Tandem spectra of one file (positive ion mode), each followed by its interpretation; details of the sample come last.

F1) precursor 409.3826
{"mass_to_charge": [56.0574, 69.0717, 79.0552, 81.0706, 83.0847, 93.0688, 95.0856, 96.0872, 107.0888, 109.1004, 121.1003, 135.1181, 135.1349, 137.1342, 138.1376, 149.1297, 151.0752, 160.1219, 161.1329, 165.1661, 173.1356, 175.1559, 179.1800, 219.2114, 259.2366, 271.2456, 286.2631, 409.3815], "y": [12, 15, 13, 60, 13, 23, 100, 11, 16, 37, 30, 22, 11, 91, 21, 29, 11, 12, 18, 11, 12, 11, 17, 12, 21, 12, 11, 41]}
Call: Tentative composition C30H49+. Eluted at 18.3 min.

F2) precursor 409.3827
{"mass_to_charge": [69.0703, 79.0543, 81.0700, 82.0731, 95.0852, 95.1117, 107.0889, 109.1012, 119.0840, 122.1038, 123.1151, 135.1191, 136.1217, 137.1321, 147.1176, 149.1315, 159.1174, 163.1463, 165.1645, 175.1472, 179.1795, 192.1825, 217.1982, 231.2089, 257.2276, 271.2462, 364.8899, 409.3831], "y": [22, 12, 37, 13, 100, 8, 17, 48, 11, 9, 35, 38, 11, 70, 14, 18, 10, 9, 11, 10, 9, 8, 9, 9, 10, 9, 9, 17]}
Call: Tentative composition C30H49+. Confidence 0.87. Eluted at 18.5 min.
Fragment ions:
69.0703 = C5H9+
79.0543 = C6H7+
81.0700 = C6H9+
95.0852 = C7H11+
109.1012 = C8H13+
137.1321 = C10H17+
147.1176 = C11H15+
149.1315 = C11H17+
159.1174 = C12H15+
165.1645 = C12H21+
175.1472 = C13H19+
179.1795 = C13H23+
409.3831 = C30H49+ (precursor)

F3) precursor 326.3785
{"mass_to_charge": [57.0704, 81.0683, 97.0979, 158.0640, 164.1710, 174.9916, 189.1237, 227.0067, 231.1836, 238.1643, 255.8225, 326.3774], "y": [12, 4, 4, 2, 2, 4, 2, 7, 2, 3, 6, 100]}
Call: The ion is C22H48N+. A better scan would help confirm this. Eluted at 18.1 min.

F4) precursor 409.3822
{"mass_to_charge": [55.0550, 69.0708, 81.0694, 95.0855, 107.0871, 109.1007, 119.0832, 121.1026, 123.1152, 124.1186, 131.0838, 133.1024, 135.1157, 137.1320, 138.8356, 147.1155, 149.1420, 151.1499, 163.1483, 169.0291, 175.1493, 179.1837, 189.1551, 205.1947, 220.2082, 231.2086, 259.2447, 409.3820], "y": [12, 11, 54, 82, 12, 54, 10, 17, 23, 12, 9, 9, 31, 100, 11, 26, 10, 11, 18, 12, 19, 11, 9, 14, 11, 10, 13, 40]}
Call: The ion is C30H49+. A better scan would help confirm this. Confidence 0.93. Eluted at 18.1 min.
Fragment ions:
55.0550 = C4H7+
81.0694 = C6H9+
95.0855 = C7H11+
109.1007 = C8H13+
135.1157 = C10H15+
137.1320 = C10H17+
163.1483 = C12H19+
205.1947 = C15H25+
409.3820 = C30H49+ (precursor)

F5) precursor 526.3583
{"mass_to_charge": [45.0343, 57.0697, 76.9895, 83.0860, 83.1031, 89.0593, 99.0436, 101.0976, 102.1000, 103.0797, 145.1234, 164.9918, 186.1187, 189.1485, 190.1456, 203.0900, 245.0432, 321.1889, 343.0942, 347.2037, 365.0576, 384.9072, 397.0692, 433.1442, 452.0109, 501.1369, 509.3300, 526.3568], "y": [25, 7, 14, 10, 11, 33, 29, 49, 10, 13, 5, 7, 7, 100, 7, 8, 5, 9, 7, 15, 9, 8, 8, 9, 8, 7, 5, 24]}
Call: Likely formula C25H48O10 ([M+NH4]+, ion C25H52NO10+). A better scan would help confirm this. Confidence 0.90. Eluted at 18.4 min.
Fragment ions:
45.0343 = C2H5O+
57.0697 = C4H9+
83.0860 = C6H11+
89.0593 = C4H9O2+
99.0436 = C5H7O2+
189.1485 = C10H21O3+
321.1889 = C15H29O7+
509.3300 = C25H49O10+ (loss of NH3)
526.3568 = C25H52NO10+ (precursor)
Chance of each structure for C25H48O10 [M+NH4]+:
bis[2-[2-(2-butoxyethoxy)ethoxy]ethyl] pentanedioate, CCCCOCCOCCOCCOC(=O)CCCC(=O)OCCOCCOCCOCCCC (28%)
not listed (72%)

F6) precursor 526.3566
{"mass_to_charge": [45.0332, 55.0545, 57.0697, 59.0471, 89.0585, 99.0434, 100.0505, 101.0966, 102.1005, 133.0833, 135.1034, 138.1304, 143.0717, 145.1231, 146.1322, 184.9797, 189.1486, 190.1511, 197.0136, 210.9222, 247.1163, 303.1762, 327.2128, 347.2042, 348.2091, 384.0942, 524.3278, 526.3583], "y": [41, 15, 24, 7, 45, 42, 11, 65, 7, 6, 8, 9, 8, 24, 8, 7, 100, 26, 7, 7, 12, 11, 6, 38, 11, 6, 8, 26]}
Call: [M+NH4]+ of C25H48O10; best candidate, uncertain: bis[2-[2-(2-butoxyethoxy)ethoxy]ethyl] pentanedioate, CCCCOCCOCCOCCOC(=O)CCCC(=O)OCCOCCOCCOCCCC. A better scan would help confirm this. Confidence 0.54. Eluted at 18.4 min.
Fragment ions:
45.0332 = C2H5O+
55.0545 = C4H7+
57.0697 = C4H9+
99.0434 = C5H7O2+
101.0966 = C6H13O+
145.1231 = C8H17O2+
189.1486 = C10H21O3+
247.1163 = C11H19O6+
526.3583 = C25H52NO10+ (precursor)
Chance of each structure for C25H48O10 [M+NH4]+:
bis[2-[2-(2-butoxyethoxy)ethoxy]ethyl] pentanedioate, CCCCOCCOCCOCCOC(=O)CCCC(=O)OCCOCCOCCOCCCC (54%)
not listed (46%)

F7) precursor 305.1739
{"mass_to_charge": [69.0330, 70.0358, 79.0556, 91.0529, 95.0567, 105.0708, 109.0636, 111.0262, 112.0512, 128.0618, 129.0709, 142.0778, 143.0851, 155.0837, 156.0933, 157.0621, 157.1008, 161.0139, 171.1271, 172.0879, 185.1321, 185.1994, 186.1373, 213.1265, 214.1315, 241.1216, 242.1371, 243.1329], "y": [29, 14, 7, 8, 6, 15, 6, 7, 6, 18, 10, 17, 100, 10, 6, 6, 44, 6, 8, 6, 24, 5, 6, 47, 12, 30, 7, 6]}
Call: The ion is C18H25O4+. A better scan would help confirm this. Confidence 0.96. Eluted at 18.7 min.
Fragment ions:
69.0330 = C4H5O+
128.0618 = C10H8+•
142.0778 = C11H10+•
143.0851 = C11H11+
157.1008 = C12H13+
185.1321 = C14H17+
213.1265 = C15H17O+ (loss of C3H8O3)
241.1216 = C16H17O2+ (loss of C2H8O2)

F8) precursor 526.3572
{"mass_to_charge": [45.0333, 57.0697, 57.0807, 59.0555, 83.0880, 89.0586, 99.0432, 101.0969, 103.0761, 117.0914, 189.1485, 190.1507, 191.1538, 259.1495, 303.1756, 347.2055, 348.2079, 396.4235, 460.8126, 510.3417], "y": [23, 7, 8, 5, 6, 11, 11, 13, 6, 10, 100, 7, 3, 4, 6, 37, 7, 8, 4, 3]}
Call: [M+NH4]+ of C25H48O10; best candidate, uncertain: bis[2-[2-(2-butoxyethoxy)ethoxy]ethyl] pentanedioate, CCCCOCCOCCOCCOC(=O)CCCC(=O)OCCOCCOCCOCCCC. Confidence 0.60. Eluted at 18.4 min.
Fragment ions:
45.0333 = C2H5O+
57.0697 = C4H9+
89.0586 = C4H9O2+
99.0432 = C5H7O2+
101.0969 = C6H13O+
103.0761 = C5H11O2+
117.0914 = C6H13O2+
189.1485 = C10H21O3+
Chance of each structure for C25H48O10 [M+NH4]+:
bis[2-[2-(2-butoxyethoxy)ethoxy]ethyl] pentanedioate, CCCCOCCOCCOCCOC(=O)CCCC(=O)OCCOCCOCCOCCCC (60%)
not listed (40%)

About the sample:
Species: Nepenthes x ventrata
Instrument: Bruker Daltonics maXis series
Run details: extract: polar (methanol buffer); treatment: untreated (no prey); method: concentrated injection, positive mode; material: leaf blade; time: 72 h
Project: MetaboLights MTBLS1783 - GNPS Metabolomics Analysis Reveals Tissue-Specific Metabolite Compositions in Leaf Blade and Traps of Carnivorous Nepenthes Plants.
